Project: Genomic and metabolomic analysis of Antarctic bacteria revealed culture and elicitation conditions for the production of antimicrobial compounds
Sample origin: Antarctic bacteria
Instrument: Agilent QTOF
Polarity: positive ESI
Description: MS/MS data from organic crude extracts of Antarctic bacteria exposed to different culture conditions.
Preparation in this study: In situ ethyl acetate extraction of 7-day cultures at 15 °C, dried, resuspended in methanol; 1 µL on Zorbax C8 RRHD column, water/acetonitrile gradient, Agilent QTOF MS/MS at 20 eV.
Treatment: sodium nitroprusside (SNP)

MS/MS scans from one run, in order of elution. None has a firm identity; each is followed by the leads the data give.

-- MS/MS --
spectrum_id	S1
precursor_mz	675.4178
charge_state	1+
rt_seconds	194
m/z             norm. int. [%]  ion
675.426         100             C40H60NaO7+ precursor
249.108         2               C12H18NaO4+
555.352         1
83.051          1
107.012         1
85.028          1               C4H5O2+
335.185         1               C19H27O5+
69.032          1
351.151         1
Call: Ion formula probably C40H60NaO7+. This scan alone may not settle the call. Estimated probability 0.76.

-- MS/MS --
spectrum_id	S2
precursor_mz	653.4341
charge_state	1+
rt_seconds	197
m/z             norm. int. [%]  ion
105.070         100             C8H9+
106.076         14
77.037          12              C6H5+
85.098          12
109.100         8               C8H13+
71.087          8               C5H11+
79.053          7               C6H7+
78.038          7
65.037          6               C5H5+
353.212         6               C23H29O3+
221.117         6               C13H17O3+
261.137         6
57.071          6               C4H9+
341.272         5
341.035         4
297.143         3
597.295         3
621.059         3
119.047         3
134.094         3
621.453         3
150.135         2
85.027          2
147.061         2
347.288         2
122.069         2
312.158         2
72.087          2
615.454         2
259.137         2
318.210         2
81.069          1
599.396         1
Call: Ion formula probably C40H61O7+. This ion alone may not settle the call. Estimated probability 0.52.

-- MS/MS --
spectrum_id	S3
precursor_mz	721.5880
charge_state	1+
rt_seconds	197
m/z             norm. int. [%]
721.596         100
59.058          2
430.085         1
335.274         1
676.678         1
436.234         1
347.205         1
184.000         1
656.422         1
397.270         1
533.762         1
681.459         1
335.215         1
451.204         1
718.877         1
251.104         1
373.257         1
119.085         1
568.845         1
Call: Ion formula probably C51H77O2+. This scan alone may not settle the call.

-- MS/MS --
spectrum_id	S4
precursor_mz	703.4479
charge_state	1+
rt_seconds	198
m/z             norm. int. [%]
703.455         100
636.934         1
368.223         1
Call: Ion formula probably C42H64NaO7+. This scan alone may not settle the call.

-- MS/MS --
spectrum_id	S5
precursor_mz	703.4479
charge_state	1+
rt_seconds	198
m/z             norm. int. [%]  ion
703.455         100             C42H64NaO7+ precursor
119.084         3
421.224         3               C23H33O7+
245.107         2
85.026          2               C2H6NaO2+
419.183         2               C24H28NaO5+
528.370         2
265.152         2
209.112         1               C10H18NaO3+
462.319         1
331.240         1
569.385         1
422.207         1
193.122         1               C12H17O2+
435.241         1
319.180         1
289.193         1
377.265         1
420.182         1
Call: Ion C42H64NaO7+, likely [M+Na]+ of C42H64O7; structure open. This scan alone may not settle the call. Estimated probability 0.74.
Ranked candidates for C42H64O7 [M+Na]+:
35% CCCCCCCCCCCCCCCCCC(=O)OCC(O)C1OC(c2ccc(C)c(C)c2)OC2COC(c3ccc(C)c(C)c3)OC21
65% other

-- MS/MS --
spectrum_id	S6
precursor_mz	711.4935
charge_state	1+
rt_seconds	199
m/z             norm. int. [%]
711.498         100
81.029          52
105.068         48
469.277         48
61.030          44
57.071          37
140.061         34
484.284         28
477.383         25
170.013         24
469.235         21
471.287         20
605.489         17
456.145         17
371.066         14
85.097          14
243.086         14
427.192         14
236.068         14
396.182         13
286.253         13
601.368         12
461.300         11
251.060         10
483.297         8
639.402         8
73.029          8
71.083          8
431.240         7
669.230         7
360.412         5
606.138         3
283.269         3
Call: Low-mass fragments fit 73.029 C3H5O2+, 57.071 C4H9+. No formula scored well. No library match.

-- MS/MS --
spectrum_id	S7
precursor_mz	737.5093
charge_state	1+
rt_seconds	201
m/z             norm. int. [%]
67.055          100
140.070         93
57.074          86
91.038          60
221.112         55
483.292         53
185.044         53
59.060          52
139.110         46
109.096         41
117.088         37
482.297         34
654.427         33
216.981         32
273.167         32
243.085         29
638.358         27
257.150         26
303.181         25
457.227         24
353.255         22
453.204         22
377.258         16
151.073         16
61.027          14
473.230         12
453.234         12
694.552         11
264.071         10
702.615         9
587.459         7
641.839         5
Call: Low-mass fragments fit 91.038 C3H7O3+, 67.055 C5H7+, 61.027 C2H5O2+, 59.060 C2H7N2+. No formula scored well. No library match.

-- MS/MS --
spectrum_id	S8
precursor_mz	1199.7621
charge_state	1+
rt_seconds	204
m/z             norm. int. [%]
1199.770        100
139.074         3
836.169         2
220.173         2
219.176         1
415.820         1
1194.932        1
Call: Ion formula probably C73H108NaO12+. This scan alone may not settle the call.

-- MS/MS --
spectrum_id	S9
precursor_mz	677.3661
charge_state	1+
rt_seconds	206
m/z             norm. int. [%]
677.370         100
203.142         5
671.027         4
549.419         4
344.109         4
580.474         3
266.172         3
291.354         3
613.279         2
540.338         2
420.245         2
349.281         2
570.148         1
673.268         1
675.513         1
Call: Ion formula probably C41H49N4O5+. This scan alone may not settle the call.

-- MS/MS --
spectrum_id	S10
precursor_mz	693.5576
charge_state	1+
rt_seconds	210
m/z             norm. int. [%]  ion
693.560         100             C40H78NaO7+ precursor
75.044          36              C3H7O2+
409.292         36              C22H42NaO5+
57.034          33              C3H5O+
387.304         15
437.323         15              C24H46NaO5+
131.071         14              C6H11O3+
438.330         11
71.084          11              C5H11+
363.288         5
439.326         5
95.087          5               C7H11+
57.072          5
410.292         5
679.484         5
512.292         5
81.070          4               C6H9+
98.105          4
202.260         4
85.064          4               C5H9O+
137.129         3
99.116          3               C7H15+
85.098          3
528.453         3
506.051         3
239.242         3
342.319         3
123.117         2               C9H15+
83.090          2
97.099          2               C7H13+
59.051          2
101.057         2
165.174         2
395.288         2
67.052          2
283.265         2               C18H35O2+
Call: Ion C40H78NaO7+, likely [M+Na]+ of C40H78O7; structure open. Estimated probability 0.77.

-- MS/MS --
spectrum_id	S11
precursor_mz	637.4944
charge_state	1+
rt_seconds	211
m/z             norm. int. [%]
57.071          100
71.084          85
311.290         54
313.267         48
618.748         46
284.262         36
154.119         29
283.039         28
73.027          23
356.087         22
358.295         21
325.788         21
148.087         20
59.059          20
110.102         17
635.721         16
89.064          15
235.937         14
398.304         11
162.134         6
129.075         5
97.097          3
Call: Low-mass fragments fit 73.027 C3H5O2+, 71.084 C5H11+, 59.059 C2H7N2+, 57.071 C4H9+. No formula scored well. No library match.

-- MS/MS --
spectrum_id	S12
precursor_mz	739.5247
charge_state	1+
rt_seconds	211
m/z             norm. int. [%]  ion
57.072          100
59.059          95              C2H7N2+
283.271         91              C17H35N2O+
497.312         75
91.042          65
198.969         63
73.024          45
333.240         33
137.130         31
299.263         29
109.100         27              C8H13+
705.597         27
483.295         26
145.048         25              C6H9O4+
391.221         24              C21H31N2O5+
378.213         24
561.267         24
461.264         24              C25H37N2O6+
375.200         24
57.034          23              C3H5O+
484.291         22
349.187         22
334.101         19
309.299         19
95.081          15
103.036         15
553.409         14              C32H57O7+
147.064         13              C6H11O4+
486.340         13              C26H48NO7+
221.147         12              C9H21N2O4+
326.964         12
581.474         12
328.150         11
469.274         9
734.817         8
722.582         8
Call: Ion formula probably C44H71N2O7+. This ion alone may not settle the call. Estimated probability 0.52.

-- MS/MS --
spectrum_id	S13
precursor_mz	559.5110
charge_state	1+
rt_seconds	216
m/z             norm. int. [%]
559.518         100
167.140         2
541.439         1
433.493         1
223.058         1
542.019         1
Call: Composition C34H68N2NaO2+; not identified further. This ion alone may not settle the call.

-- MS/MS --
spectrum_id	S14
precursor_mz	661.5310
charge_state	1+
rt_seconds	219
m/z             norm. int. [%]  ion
321.240         100
661.534         73              C39H74NaO6+ precursor
378.264         21
322.241         16
495.282         15
377.266         15              C21H38NaO4+
69.068          15              C5H9+
109.104         14
85.102          11              C6H13+
57.067          10
341.302         9               C21H41O3+
357.292         9
71.083          8
123.113         8
267.270         7
309.275         7
324.255         7
335.247         6
198.101         6
67.055          5               C5H7+
149.093         5               C8H14NaO+
285.158         5
379.262         4
197.128         4
83.091          4
206.073         4
377.715         4
379.294         3
377.681         3
357.830         3
645.549         3
121.107         3
379.114         2
377.310         2
342.311         2
550.318         2
Call: Ion formula probably C39H74NaO6+. This scan alone may not settle the call. Estimated probability 0.73.

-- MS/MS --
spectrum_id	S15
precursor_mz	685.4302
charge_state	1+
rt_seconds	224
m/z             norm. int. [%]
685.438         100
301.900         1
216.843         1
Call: Composition C42H63NaO4P+; not identified further. This ion alone may not settle the call.

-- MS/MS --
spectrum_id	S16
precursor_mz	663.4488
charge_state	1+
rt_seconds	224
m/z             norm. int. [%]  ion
663.455         100             C42H64O4P+ precursor
607.393         13              C38H56O4P+
495.259         10              C30H40O4P+
551.330         6               C34H48O4P+
608.398         5
552.337         3
609.401         3               C38H58O4P+
496.265         3
307.112         2               C23H15O+
553.381         1               C35H54O3P+
383.132         1
147.112         1
54.946          1
530.426         1
608.145         1
Call: Likely Tris(2,4-di-tert-butylphenyl)phosphate, CC(C)(C)c1ccc(OP(=O)(Oc2ccc(C(C)(C)C)cc2C(C)(C)C)Oc2ccc(C(C)(C)C)cc2C(C)(C)C)c(C(C)(C)C)c1 (C42H63O4P, [M+H]+). Class: Organic phosphoric acids and derivatives. Estimated probability 0.86.
Ranked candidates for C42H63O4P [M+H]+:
86% Tris(2,4-di-tert-butylphenyl)phosphate, CC(C)(C)c1ccc(OP(=O)(Oc2ccc(C(C)(C)C)cc2C(C)(C)C)Oc2ccc(C(C)(C)C)cc2C(C)(C)C)c(C(C)(C)C)c1
14% other
